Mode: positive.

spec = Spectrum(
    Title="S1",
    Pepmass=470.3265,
    ms2={120.080: (100, "C8H10N+"), 121.100: (19, "C9H13+"), 123.116: (17, "C9H15+"), 137.132: (12, "C10H17+"), 146.060: (11, "C9H8NO+"), 147.116: (18, "C11H15+"), 161.132: (17, "C12H17+"), 166.086: (29, "C9H12NO2+"), 189.163: (15, "C14H21+"), 244.133: (13, "C15H18NO2+")}
)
Ion C29H44NO4+, likely [M+H]+ of C29H43NO4; structure open. Estimated probability 0.80. Observed at 360 s.
Structure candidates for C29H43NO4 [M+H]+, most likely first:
CCC(C)C1OC(=O)C(Cc2ccccc2)NC(=O)C(C)CC(C)=CC(C)C(O)C(C)=CC1C (15%)
other (85%)

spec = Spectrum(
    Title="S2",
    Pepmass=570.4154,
    ms2={109.101: (52, "C8H13+"), 120.080: (100, "C8H10N+"), 121.100: (35, "C9H13+"), 123.116: (30, "C9H15+"), 137.132: (68, "C10H17+"), 161.133: (37, "C12H17+"), 166.085: (57, "C9H12NO2+"), 181.083: 28, 189.163: (60, "C14H21+"), 244.134: (28, "C15H18NO2+")}
)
Ion formula probably C35H56NO5+. Estimated probability 0.64. Observed at 371 s.

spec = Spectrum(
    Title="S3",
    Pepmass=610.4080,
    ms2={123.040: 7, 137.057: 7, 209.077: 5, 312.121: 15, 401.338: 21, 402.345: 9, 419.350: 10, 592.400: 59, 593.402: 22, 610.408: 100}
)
Ranked ion formulas (unconfirmed): C35H57NNaO6+ (score 0.28, explains 89%). Observed at 372 s.

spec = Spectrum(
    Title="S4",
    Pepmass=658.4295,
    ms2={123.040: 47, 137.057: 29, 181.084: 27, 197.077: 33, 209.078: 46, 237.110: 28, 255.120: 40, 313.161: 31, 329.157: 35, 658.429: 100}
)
Ranked ion formulas (unconfirmed): C36H61NNaO8+ (score 0.13, explains 100%). Observed at 408 s.

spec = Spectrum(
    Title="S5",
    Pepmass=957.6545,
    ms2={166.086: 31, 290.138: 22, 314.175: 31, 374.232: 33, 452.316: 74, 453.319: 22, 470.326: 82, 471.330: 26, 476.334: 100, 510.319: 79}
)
No confident match or formula. Observed at 359 s.

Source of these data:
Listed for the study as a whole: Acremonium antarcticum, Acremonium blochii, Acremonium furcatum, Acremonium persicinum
Instrument: impact HD
Preparation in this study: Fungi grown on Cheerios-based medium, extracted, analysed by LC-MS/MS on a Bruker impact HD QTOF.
Study design: Fungal isolates from a culture collection were grown on a Cheerios-based medium and profiled by LC-MS/MS for molecular networking. The runs include many fungal isolates, medium-only Cheerios controls, blanks and pooled QC.
Medium: Cheerios-based medium
Method: LC-MS/MS, Bruker impact HD
Data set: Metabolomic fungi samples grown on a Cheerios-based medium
